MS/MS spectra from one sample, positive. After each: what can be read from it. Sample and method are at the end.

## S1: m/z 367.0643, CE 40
above 30% of base peak:
269.051 [C8H13O10+ (C6H3Na lost)] / 255.973 / 237.962 / 233.030 [C8H9O8+] / 199.021 [C6H8NaO6+] / 191.118 / 191.082 / 151.039 [C8H7O3+]
10-30%:
261.025 [C9H9O9+] / 251.040 [C8H11O9+] / 245.051 [C6H13O10+] / 227.041 [C6H11O9+] / 181.011 [C6H6NaO5+] / 162.992 / 122.071 / 100.076
below 10%:
305.051 [C11H13O10+ (C3H3Na lost)] / 258.971 [C6H4NaO10+] / 245.030 [C9H9O8+] / 236.046 / 232.994 / 227.023 / 218.994 / 209.030 [C6H9O8+] / 206.013 / 191.072 / 190.087 / 156.979 / 156.081 / 144.981 / 143.019 [C2H7O7+] / 130.963 / 120.081 / 110.072 / 97.029 [C5H5O2+] / 70.065
Result: Tentative composition C14H16NaO10+. Another ion of the same compound would help confirm this. Estimated probability 0.80.

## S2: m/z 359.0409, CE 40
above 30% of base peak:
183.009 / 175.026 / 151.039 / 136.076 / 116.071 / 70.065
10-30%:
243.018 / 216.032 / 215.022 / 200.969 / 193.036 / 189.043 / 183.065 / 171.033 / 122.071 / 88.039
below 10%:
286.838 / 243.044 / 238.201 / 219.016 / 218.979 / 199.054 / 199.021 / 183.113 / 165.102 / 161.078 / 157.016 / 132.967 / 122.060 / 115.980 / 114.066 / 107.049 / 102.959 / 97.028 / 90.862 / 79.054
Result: Precursor loses C6H8O6 to 183.009. Low-mass fragments fit 136.076 C8H10NO+, 122.071 C6H8N3+, 122.060 C7H8NO+, 116.071 C5H10NO2+, 114.066 C4H8N3O+, 107.049 C7H7O+, 97.028 C5H5O2+, 88.039 C3H6NO2+, 79.054 C6H7+, 70.065 C4H8N+. Often a marker: 136.076 (tyrosine immonium), 70.065 (proline immonium); isomers are possible. No formula scored well. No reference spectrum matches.

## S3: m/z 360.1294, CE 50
above 30% of base peak:
166.086 [C9H12NO2+]
10-30%:
227.023 / 184.097 [C9H14NO3+] / 124.076 [C7H10NO+] / 70.065 [C4H8N+]
below 10%:
356.968 / 350.337 / 325.128 / 253.034 / 245.033 / 218.906 / 209.012 / 201.044 / 199.028 / 195.013 [C5H7O8+] / 194.017 / 192.998 / 192.002 / 183.033 / 178.225 / 175.026 / 171.033 / 151.039 / 138.092 [C8H12NO+] / 134.061 / 132.044 / 116.071 [C5H10NO2+] / 112.011 / 96.081 [C6H10N+] / 85.029 [C4H5O2+] / 84.081 / 80.049 / 79.054 / 72.081
Result: Ion C15H22NO9+, likely [M+H]+ of C15H21NO9; structure open. Estimated probability 0.84.

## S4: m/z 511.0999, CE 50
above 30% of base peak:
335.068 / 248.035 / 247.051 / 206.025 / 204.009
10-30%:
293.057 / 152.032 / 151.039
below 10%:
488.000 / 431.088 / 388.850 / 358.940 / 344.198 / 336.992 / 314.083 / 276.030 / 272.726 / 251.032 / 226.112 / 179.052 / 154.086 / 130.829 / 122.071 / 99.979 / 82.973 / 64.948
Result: Precursor loses C6H8O6 to 335.068. Low-mass fragments fit 151.039 C8H7O3+. No formula scored well. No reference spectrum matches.

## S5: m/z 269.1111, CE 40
above 30% of base peak:
190.058 / 164.071 [C9H10NO2+] / 156.027 [C4H7NNaO4+] / 70.065 [C4H8N+]
10-30%:
224.024 / 213.128 / 209.133 / 208.028 / 198.044 / 196.028 / 180.033 / 178.018 / 171.081 / 166.087 [C9H12NO2+] / 164.043 / 163.039 [C9H7O3+] / 151.039 [C8H7O3+] / 143.086 / 138.092 [C8H12NO+] / 130.098 / 105.070 [C8H9+] / 95.086 [C7H11+] / 84.081 [C5H10N+] / 60.056 / 56.965
below 10%:
190.018 / 181.101 / 157.101 / 154.084 [C6H13NNaO2+] / 149.005 / 147.081 [C10H11O+] / 133.101 [C10H13+] / 108.081 [C7H10N+] / 100.076 [C5H10NO+] / 93.070 [C7H9+] / 81.070 [C6H9+]
Result: Ion C10H18N2NaO5+, likely [M+Na]+ of C10H18N2O5; structure open. A better scan would help confirm this. Estimated probability 0.93.

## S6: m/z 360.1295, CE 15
above 30% of base peak:
360.129 [C15H22NO9+ (precursor)] / 184.097 [C9H14NO3+]
below 10%:
245.034 / 227.023 / 166.087
Result: Ion C15H22NO9+, likely [M+H]+ of C15H21NO9; structure open. Estimated probability 0.82.

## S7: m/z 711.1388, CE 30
above 30% of base peak:
199.021 [C6H8NaO6+] / 191.031 [C8H8NaO4+]
10-30%:
367.066 [C16H15O10+] / 181.011 [C6H6NaO5+] / 151.039 [C8H7O3+]
below 10%:
597.476 / 535.464 / 330.997 / 312.253 / 310.662 / 294.174 / 286.957 / 275.005 / 273.086 / 246.205 / 232.924 / 226.912 / 210.193 / 202.987 / 180.895 / 176.124 / 139.183 / 99.894 / 56.079
Result: Tentative composition C28H32NaO20+. Estimated probability 0.68.

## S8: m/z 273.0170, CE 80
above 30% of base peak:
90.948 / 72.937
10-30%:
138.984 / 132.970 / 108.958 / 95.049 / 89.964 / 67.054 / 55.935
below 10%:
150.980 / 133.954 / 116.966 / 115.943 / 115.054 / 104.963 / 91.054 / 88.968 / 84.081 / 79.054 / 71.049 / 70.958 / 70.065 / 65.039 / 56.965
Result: Reads as inorganic or metal-containing ion. Estimated probability 0.65.

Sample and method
Organism listed for the study: Homo sapiens
Dataset: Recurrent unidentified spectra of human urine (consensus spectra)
